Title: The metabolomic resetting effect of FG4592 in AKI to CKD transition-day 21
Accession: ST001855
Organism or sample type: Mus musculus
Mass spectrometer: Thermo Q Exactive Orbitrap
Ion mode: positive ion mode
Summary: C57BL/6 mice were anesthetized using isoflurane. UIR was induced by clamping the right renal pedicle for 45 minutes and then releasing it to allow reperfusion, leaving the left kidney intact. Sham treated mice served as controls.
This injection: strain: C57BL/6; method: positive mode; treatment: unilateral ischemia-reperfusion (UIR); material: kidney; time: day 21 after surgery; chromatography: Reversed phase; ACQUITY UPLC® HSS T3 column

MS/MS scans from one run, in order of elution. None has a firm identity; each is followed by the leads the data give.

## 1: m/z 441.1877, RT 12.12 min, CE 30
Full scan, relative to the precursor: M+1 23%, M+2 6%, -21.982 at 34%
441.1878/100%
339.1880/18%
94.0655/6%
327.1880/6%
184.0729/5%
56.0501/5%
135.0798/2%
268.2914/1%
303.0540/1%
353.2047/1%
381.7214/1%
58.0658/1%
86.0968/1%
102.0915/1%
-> The ion is C23H30NaO7+. This ion alone may not settle the call.

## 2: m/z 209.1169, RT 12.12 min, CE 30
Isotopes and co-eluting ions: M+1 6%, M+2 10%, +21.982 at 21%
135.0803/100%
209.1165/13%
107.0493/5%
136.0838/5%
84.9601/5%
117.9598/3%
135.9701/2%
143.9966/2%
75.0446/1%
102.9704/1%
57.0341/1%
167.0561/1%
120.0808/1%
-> The ion is C12H17O3+. This scan alone may not settle the call. Estimated probability 0.97.
Annotated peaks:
  107.0493 C7H7O+ (C5H10O2 lost)
  135.0803 C9H11O+ (C3H6O2 lost)
  209.1165 C12H17O3+ precursor

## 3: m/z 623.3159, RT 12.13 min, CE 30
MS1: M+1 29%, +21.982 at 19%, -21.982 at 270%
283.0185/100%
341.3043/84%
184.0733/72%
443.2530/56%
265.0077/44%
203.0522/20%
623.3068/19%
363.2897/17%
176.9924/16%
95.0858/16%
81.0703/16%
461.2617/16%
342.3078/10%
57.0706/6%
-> Mass differences fit C6H12O6 to 443.2530. Low-mass fragments fit 95.0858 C7H11+, 81.0703 C6H9+. No formula scored well. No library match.

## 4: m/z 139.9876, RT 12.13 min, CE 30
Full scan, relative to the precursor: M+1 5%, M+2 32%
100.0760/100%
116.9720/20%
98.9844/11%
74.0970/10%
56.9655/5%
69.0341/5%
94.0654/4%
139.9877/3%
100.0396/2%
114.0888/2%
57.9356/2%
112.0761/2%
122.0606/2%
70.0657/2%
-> No formula scored well. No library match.

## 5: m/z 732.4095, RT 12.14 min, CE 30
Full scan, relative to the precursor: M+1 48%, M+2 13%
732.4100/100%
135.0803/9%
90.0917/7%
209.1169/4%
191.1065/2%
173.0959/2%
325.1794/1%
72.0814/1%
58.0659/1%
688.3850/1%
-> Low-mass fragments fit 135.0803 C9H11O+, 90.0917 C4H12NO+, 72.0814 C4H10N+. No formula scored well. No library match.

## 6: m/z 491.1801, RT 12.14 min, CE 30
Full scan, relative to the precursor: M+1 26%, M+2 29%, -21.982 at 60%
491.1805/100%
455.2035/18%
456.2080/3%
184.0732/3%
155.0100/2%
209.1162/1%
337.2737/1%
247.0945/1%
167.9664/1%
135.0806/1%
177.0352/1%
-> No formula scored well. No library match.

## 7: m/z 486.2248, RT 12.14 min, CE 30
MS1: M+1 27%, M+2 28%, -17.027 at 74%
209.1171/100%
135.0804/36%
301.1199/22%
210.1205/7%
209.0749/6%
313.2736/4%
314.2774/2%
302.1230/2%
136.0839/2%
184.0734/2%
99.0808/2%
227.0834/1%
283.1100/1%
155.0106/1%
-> Tentative composition C24H37ClNO7+. Estimated probability 0.54.
Annotated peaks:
  135.0804 C9H11O+
  209.1171 C12H17O3+
  301.1199 C15H22ClO4+ (C9H15NO3 lost)

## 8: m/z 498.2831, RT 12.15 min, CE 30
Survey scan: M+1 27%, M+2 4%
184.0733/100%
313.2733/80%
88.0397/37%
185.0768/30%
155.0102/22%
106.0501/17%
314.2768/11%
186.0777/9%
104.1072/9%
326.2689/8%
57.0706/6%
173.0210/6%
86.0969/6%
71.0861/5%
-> A weak lead: LPS 16:0, C22H44NO9P, [M+H]+. Estimated probability 0.56.
Annotated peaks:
  57.0706 C4H9+
  71.0861 C5H11+
  86.0969 C5H12N+
  88.0397 C3H6NO2+
  104.1072 C5H14NO+
  106.0501 C3H8NO3+
  155.0102 C3H8O5P+
  173.0210 C3H10O6P+
  184.0733 C5H15NO4P+
  313.2733 C19H37O3+ (C3H8NO6P lost)
  326.2689 C19H36NO3+ (C3H9O6P lost)
